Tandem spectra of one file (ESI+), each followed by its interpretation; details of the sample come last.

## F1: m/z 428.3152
428.3155; I=999 "C27H42NO3+ precursor"
98.0963; I=87 "C6H12N+"
197.1276; I=22
245.1305; I=18
206.1889; I=15 "C14H24N+"
213.1601; I=14
214.1639; I=6
126.1281; I=6 "C8H16N+"
Annotation: Likely formula C27H41NO3 ([M+H]+, ion C27H42NO3+). Eluted at 309 s.
Candidates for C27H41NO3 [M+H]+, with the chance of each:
  Peimisine, CC1=C2CC3C(CC(=O)C4CC(O)CCC43C)C2CCC12OC1CC(C)CNC1C2C 0.12
  CC1CCC2C(C)C3CCC4(O)C(CC5C4CC(=O)C4CC(=O)CCC45C)C3CN2C1 0.05
  other 0.83

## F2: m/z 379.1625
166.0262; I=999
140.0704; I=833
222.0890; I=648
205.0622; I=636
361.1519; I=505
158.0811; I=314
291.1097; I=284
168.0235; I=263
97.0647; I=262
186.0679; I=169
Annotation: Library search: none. Tentative formulas, best first: C14H27N4O6S+ (96% of fragment height). Losses from the precursor: H2O to 361.1519. Eluted at 332 s.

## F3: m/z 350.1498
120.0442; I=999 "C7H6NO+"
254.0801; I=602 "C15H12NO3+ loss of C5H8N2"
271.1067; I=381 "C15H15N2O3+ loss of C5H5N"
122.0706; I=336 "C6H8N3+"
81.0438; I=332 "C4H5N2+"
181.0761; I=310 "C12H9N2+"
262.1424; I=263
91.0538; I=192 "C7H7+"
123.0795; I=177 "C8H11O+"
120.0805; I=168 "C8H10N+"
Annotation: Tentative composition C20H20N3O3+. A better scan would help confirm this. Eluted at 326 s.
Candidates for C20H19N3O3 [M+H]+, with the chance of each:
  O=C1NC(Cc2ccccc2)C(=O)N2C1CC1(O)c3ccccc3NC21 0.27
  other 0.73

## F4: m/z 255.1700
82.0650; I=999 "C5H8N+"
255.1691; I=366 "C13H23N2O3+ precursor"
120.0802; I=264 "C8H10N+"
152.9675; I=247
196.9562; I=246
121.0764; I=244 "C7H9N2+"
79.0206; I=194
166.0737; I=182 "C8H10N2O2+•"
229.1333; I=176
219.1482; I=174 "C13H19N2O+ loss of 2 H2O"
Annotation: Tentative composition C13H23N2O3+. Eluted at 310 s.

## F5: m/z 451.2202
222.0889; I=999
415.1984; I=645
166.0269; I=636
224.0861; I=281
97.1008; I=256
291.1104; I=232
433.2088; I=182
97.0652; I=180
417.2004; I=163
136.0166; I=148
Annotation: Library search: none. No confident formula. Losses from the precursor: H2O to 433.2088, 2 H2O to 415.1984. Low-mass fragments fit 97.1008 C7H13+, 97.0652 C6H9O+. Eluted at 319 s.

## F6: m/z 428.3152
428.3147; I=999 "C27H42NO3+ precursor"
98.0959; I=75 "C6H12N+"
206.1890; I=12 "C14H24N+"
197.1282; I=10
126.1275; I=7 "C8H16N+"
Annotation: Likely formula C27H41NO3 ([M+H]+, ion C27H42NO3+). Eluted at 309 s.
Candidates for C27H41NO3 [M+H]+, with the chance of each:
  Peimisine, CC1=C2CC3C(CC(=O)C4CC(O)CCC43C)C2CCC12OC1CC(C)CNC1C2C 0.12
  CC1CCC2C(C)C3CCC4(O)C(CC5C4CC(=O)C4CC(=O)CCC45C)C3CN2C1 0.05
  other 0.83

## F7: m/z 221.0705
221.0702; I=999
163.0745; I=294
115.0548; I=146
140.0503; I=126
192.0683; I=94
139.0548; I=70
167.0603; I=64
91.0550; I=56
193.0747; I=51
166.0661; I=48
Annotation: Composition C14H9N2O+; not identified further. Eluted at 316 s.

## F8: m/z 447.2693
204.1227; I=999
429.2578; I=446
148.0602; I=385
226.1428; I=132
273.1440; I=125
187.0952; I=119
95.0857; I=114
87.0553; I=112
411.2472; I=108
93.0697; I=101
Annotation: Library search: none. Tentative formulas, best first: C21H39N2O8+ (96% of fragment height). If right, neutral C21H38N2O8, [M+H]+. If C21H39N2O8+: peaks explained: 429.2578 C21H37N2O7+, 411.2472 C21H35N2O6+, 273.1440 C12H21N2O5+, 226.1428 C12H20NO3+, 204.1227 C9H18NO4+, 187.0952 C9H15O4+, 148.0602 C5H10NO4+, 95.0857 C7H11+, 93.0697 C7H9+, 87.0553 C3H7N2O+. Losses from the precursor: H2O to 429.2578, 2 H2O to 411.2472. Eluted at 328 s.

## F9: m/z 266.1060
182.0493; I=999 "C6H8N5S+ loss of C5H8O"
266.1069; I=459 "C11H16N5OS+ precursor"
134.0453; I=298 "C5H4N5+"
248.0953; I=180 "C11H14N5S+ loss of H2O"
79.0212; I=177 "C2H7OS+"
181.0754; I=96
107.0352; I=67 "C4H3N4+"
150.0001; I=62 "C7H4NOS+"
194.0505; I=61
165.0222; I=56 "C6H5N4S+"
Annotation: [M+H]+ of C11H15N5OS; best candidate, uncertain: CSc1nc(NCC=C(C)CO)c2[nH]cnc2n1. Eluted at 317 s.
Candidates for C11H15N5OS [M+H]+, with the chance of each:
  CSc1nc(NCC=C(C)CO)c2[nH]cnc2n1 0.70
  other 0.30

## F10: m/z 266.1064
182.0491; I=999 "C6H8N5S+ from *Nc1nc(SC)nc2nc[nH]c12"
266.1060; I=409 "C11H16N5OS+ precursor"
134.0460; I=346 "C5H4N5+"
248.0962; I=134 "C11H14N5S+ loss of H2O"
183.0512; I=67
181.0761; I=60
107.0351; I=58 "C4H3N4+"
79.0218; I=54 "C2H7OS+"
149.9996; I=45 "C7H4NOS+"
165.0233; I=44 "C6H5N4S+ from *c1nc(SC)nc2nc[nH]c12"
Annotation: [M+H]+ of C11H15N5OS, probably CSc1nc(NCC=C(C)CO)c2[nH]cnc2n1. Class: Imidazopyrimidines. Eluted at 316 s.
Candidates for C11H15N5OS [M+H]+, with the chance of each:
  CSc1nc(NCC=C(C)CO)c2[nH]cnc2n1 0.72
  other 0.28

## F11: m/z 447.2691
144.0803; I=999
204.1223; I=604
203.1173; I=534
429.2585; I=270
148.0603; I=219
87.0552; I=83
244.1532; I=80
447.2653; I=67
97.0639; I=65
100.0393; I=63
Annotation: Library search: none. Tentative formulas, best first: C21H39N2O8+ (91% of fragment height). If right, neutral C21H38N2O8, [M+H]+. If C21H39N2O8+: assigned ions: 429.2585 C21H37N2O7+, 244.1532 C12H22NO4+, 204.1223 C9H18NO4+, 203.1173 C12H15N2O+, 148.0603 C5H10NO4+, 144.0803 C10H10N+, 100.0393 C4H6NO2+, 97.0639 C6H9O+, 87.0552 C3H7N2O+. Losses from the precursor: H2O to 429.2585. Eluted at 329 s.

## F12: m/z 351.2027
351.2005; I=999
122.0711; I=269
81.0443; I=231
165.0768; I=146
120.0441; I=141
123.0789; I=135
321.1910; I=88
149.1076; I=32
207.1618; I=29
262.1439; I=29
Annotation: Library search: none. No confident formula. Losses from the precursor: CH2O to 321.1910. Low-mass fragments fit 81.0443 C4H5N2+. Eluted at 327 s.

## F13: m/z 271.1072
253.0963; I=999 "C15H13N2O2+ loss of H2O"
254.0799; I=804 "C15H12NO3+ loss of NH3"
167.0597; I=209 "C11H7N2+"
206.0846; I=197 "C14H10N2+•"
211.0848; I=162 "C13H11N2O+ loss of C2H4O2"
168.0676; I=115 "C11H8N2+•"
169.0743; I=111 "C11H9N2+"
255.0821; I=102
271.1064; I=99 "C15H15N2O3+ precursor"
140.0497; I=95 "C10H6N+"
Annotation: Likely formula C15H14N2O3 ([M+H]+, ion C15H15N2O3+). Eluted at 327 s.
Candidates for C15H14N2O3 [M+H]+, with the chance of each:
  COc1cc(C2NC(=O)c3ccccc3N2)ccc1O 0.12
  COc1cccc(C2NC(=O)c3ccccc3N2)c1O 0.05
  other 0.83

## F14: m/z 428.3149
428.3151; I=999 "C27H42NO3+ precursor"
98.0966; I=72 "C6H12N+"
206.1906; I=14 "C14H24N+"
386.3082; I=9
126.1277; I=6 "C8H16N+"
Annotation: Likely formula C27H41NO3 ([M+H]+, ion C27H42NO3+). Eluted at 310 s.
Candidates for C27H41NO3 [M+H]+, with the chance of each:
  Peimisine, CC1=C2CC3C(CC(=O)C4CC(O)CCC43C)C2CCC12OC1CC(C)CNC1C2C 0.12
  CC1CCC2C(C)C3CCC4(O)C(CC5C4CC(=O)C4CC(=O)CCC45C)C3CN2C1 0.05
  other 0.83

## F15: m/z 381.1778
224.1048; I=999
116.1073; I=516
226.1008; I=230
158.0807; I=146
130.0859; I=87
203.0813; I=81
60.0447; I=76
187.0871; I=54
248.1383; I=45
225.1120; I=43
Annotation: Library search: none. Tentative formulas, best first: C22H25N2O4+ (92% of fragment height). Low-mass fragments fit 116.1073 C6H14NO+, 60.0447 C2H6NO+. Eluted at 324 s.

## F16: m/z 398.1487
182.0493; I=999 "C6H8N5S+"
266.1064; I=959 "C11H16N5OS+"
398.1486; I=386 "C16H24N5O5S+ precursor"
267.1091; I=170
134.0460; I=160 "C5H4N5+"
248.0959; I=93
183.0513; I=89
165.0227; I=75 "C6H5N4S+"
231.0694; I=49
268.1036; I=47 "C10H14N5O4+"
Annotation: [M+H]+ of C16H23N5O5S; best candidate, uncertain: 2-Methylthioribosyl-trans-zeatin, CSc1nc(NCC=C(C)CO)c2ncn(C3OC(CO)C(O)C3O)c2n1. Eluted at 314 s.
Candidates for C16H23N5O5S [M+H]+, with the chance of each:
  2-Methylthioribosyl-trans-zeatin, CSc1nc(NCC=C(C)CO)c2ncn(C3OC(CO)C(O)C3O)c2n1 0.68
  other 0.32

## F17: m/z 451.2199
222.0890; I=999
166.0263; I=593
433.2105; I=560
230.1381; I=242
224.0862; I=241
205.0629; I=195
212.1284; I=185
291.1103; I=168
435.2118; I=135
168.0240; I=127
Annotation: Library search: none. No confident formula. Losses from the precursor: H2O to 433.2105. Eluted at 323 s.

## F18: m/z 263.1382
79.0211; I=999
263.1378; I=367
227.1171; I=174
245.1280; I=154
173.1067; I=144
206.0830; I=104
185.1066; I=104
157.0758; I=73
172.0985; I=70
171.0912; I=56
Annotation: Composition C14H19N2O3+; not identified further. A better scan would help confirm this. Eluted at 306 s.

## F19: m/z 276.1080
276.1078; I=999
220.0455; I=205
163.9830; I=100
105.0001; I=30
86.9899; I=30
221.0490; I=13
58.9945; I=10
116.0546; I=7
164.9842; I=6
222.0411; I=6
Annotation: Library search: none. Tentative formulas, best first: C12H22NO2S2+ (79% of fragment height); C11H18NO7+ (51% of fragment height). If right, neutral C12H21NO2S2, [M+H]+. If C12H22NO2S2+: peaks explained: 220.0455 C8H14NO2S2+, 163.9830 C4H6NO2S2+, 105.0001 C3H5O2S+, 86.9899 C3H3OS+, 58.9945 C2H3S+. Losses from the precursor: C4H8 to 220.0455. Eluted at 315 s.

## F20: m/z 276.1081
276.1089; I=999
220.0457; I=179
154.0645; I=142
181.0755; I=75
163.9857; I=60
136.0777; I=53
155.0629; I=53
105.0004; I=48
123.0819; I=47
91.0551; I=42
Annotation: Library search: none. No confident formula. Losses from the precursor: C4H8 to 220.0457. Low-mass fragments fit 91.0551 C7H7+. Eluted at 317 s.

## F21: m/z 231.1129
130.0645; I=999 "C9H8N+"
118.0641; I=483 "C8H8N+"
157.0745; I=399 "C10H9N2+ loss of C3H6O2"
175.0862; I=284 "C10H11N2O+ loss of C3H4O"
158.0612; I=229
91.0531; I=221 "C7H7+"
86.0602; I=167 "C4H8NO+"
103.0530; I=119 "C8H7+"
114.0554; I=117 "C5H8NO2+"
105.0441; I=114 "C6H5N2+"
Annotation: Tentative composition C13H15N2O2+. This spectrum alone may not be enough to confirm it. Eluted at 328 s.
Candidates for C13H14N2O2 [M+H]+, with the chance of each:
  N-[2-(1H-indol-3-yl)-2-oxoethyl]propanamide, CCC(=O)NCC(=O)c1c[nH]c2ccccc12 0.40
  other 0.60

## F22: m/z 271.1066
254.0802; I=999 "C15H12NO3+ loss of NH3"
253.0964; I=269 "C15H13N2O2+ loss of H2O"
255.0824; I=116
154.0663; I=58
271.1067; I=54 "C15H15N2O3+ precursor"
183.0674; I=51
120.0430; I=48 "C7H6NO+"
211.0856; I=43 "C13H11N2O+ loss of C2H4O2"
167.0609; I=42 "C11H7N2+"
105.0433; I=38
Annotation: Likely formula C15H14N2O3 ([M+H]+, ion C15H15N2O3+). Eluted at 326 s.
Candidates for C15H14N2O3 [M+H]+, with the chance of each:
  COc1cc(C2NC(=O)c3ccccc3N2)ccc1O 0.13
  COc1cccc(C2NC(=O)c3ccccc3N2)c1O 0.05
  other 0.82

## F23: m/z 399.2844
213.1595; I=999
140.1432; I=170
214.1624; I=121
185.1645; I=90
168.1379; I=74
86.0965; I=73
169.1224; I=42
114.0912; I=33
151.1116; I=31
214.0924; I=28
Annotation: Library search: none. Tentative formulas, best first: C21H39N2O5+ (85% of fragment height). If right, neutral C21H38N2O5, [M+H]+. If C21H39N2O5+: main product ions: 213.1595 C11H21N2O2+, 185.1645 C10H21N2O+, 169.1224 C10H17O2+, 168.1379 C10H18NO+, 140.1432 C9H18N+, 86.0965 C5H12N+. Eluted at 307 s.

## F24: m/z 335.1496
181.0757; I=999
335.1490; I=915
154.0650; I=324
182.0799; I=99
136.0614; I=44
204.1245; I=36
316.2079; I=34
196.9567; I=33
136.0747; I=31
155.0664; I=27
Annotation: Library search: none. Tentative formulas, best first: C19H19N4O2+ (65% of fragment height). Eluted at 309 s.

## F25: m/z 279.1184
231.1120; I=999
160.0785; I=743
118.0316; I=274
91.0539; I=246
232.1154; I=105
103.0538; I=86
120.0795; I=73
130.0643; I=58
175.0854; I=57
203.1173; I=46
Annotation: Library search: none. Tentative formulas, best first: C11H23N2O2S2+ (77% of fragment height). Low-mass fragments fit 103.0538 C8H7+, 91.0539 C7H7+. Eluted at 321 s.

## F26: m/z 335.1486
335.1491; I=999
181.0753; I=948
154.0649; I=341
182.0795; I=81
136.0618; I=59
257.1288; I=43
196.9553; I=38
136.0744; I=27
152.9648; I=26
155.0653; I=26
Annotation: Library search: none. Tentative formulas, best first: C19H19N4O2+ (70% of fragment height). Eluted at 311 s.

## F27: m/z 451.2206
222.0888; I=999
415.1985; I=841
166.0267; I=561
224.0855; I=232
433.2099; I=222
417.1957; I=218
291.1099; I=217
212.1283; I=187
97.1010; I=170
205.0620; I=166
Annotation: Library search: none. No confident formula. Losses from the precursor: H2O to 433.2099, 2 H2O to 415.1985. Low-mass fragments fit 97.1010 C7H13+. Eluted at 318 s.

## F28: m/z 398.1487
266.1065; I=999 "C11H16N5OS+"
182.0492; I=962 "C6H8N5S+"
398.1486; I=364 "C16H24N5O5S+ precursor"
267.1092; I=133
134.0459; I=129 "C5H4N5+"
183.0508; I=67
248.0962; I=52
165.0230; I=47 "C6H5N4S+"
268.1032; I=31
184.0454; I=29
Annotation: [M+H]+ of C16H23N5O5S; best candidate, uncertain: 2-Methylthioribosyl-trans-zeatin, CSc1nc(NCC=C(C)CO)c2ncn(C3OC(CO)C(O)C3O)c2n1. Eluted at 313 s.
Candidates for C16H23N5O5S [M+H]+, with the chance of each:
  2-Methylthioribosyl-trans-zeatin, CSc1nc(NCC=C(C)CO)c2ncn(C3OC(CO)C(O)C3O)c2n1 0.69
  other 0.31

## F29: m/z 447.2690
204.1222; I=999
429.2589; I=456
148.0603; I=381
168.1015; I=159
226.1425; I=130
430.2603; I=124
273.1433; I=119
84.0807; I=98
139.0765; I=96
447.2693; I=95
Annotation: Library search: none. No confident formula. Losses from the precursor: H2O to 429.2589. Low-mass fragments fit 84.0807 C5H10N+. Eluted at 311 s.

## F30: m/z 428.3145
428.3151; I=999 "C27H42NO3+ precursor"
216.1226; I=106
98.0962; I=99 "C6H12N+"
159.0645; I=32
115.0387; I=31 "C5H7O3+"
99.0447; I=28 "C5H7O2+"
123.1171; I=26 "C9H15+"
81.0693; I=15 "C6H9+"
84.0811; I=11 "C5H10N+"
102.0907; I=10 "C5H12NO+"
Annotation: Tentative composition C27H42NO3+. A better scan would help confirm this. Eluted at 305 s.
Candidates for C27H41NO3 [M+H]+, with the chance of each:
  CC1CCC2C(C)C3CCC4(O)C(CC5C4CC(=O)C4CC(=O)CCC45C)C3CN2C1 0.14
  CC12CCC(=O)C=C1CCC1C2CCC2(C)C(OC(=O)CCN3CCCCC3)CCC12 0.03
  CC1CCC2C(C)C3C(CC4C5CC=C6CC(O)CC(=O)C6(C)C5CC(O)C43C)N2C1 0.03
  other 0.80

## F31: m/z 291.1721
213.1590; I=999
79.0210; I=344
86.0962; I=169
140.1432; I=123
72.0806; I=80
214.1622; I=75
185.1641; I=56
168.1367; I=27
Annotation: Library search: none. Tentative formulas, best first: C13H27N2O3S+ (85% of fragment height). If right, neutral C13H26N2O3S, [M+H]+. If C13H27N2O3S+: peaks explained: 213.1590 C11H21N2O2+, 185.1641 C10H21N2O+, 140.1432 C9H18N+, 86.0962 C5H12N+, 79.0210 C2H7OS+, 72.0806 C4H10N+. Eluted at 304 s.

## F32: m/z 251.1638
141.0904; I=999 "C8H13O2+"
123.0806; I=240 "C8H11O+"
95.0847; I=186 "C7H11+"
120.0455; I=136
91.0544; I=134 "C7H7+"
105.0697; I=76 "C8H9+"
79.0533; I=69 "C6H7+"
142.0938; I=63
114.0906; I=60
92.0487; I=42
Annotation: Likely formula C15H22O3 ([M+H]+, ion C15H23O3+). Eluted at 313 s.

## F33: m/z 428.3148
428.3148; I=999 "C27H42NO3+ precursor"
98.0965; I=123 "C6H12N+"
216.1224; I=23
206.1891; I=11 "C14H24N+"
159.0650; I=10
396.2929; I=8
126.1287; I=7
115.0391; I=6 "C5H7O3+"
99.1002; I=6
412.3204; I=6
Annotation: Tentative composition C27H42NO3+. Eluted at 304 s.
Candidates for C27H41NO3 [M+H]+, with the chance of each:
  Peimisine, CC1=C2CC3C(CC(=O)C4CC(O)CCC43C)C2CCC12OC1CC(C)CNC1C2C 0.13
  CC1CCC2C(C)C3CCC4(O)C(CC5C4CC(=O)C4CC(=O)CCC45C)C3CN2C1 0.09
  CC12CCC(=O)C=C1CCC1C2CCC2(C)C(OC(=O)CCN3CCCCC3)CCC12 0.05
  other 0.73

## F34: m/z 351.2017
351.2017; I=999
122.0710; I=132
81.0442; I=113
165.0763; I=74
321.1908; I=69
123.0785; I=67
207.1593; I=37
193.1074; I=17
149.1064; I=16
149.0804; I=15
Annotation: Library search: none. Tentative formulas, best first: C17H27N4O4+ (94% of fragment height). Losses from the precursor: CH2O to 321.1908. Low-mass fragments fit 149.1064 C9H13N2+, 81.0442 C4H5N2+. Eluted at 300 s.

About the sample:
Organism or sample type: Streptomyces sp. BRA-346
MS platform: ESI-qQTOF Impact II
Treatment: procaine
Medium: A1 medium
Dose: 100 uM
Title: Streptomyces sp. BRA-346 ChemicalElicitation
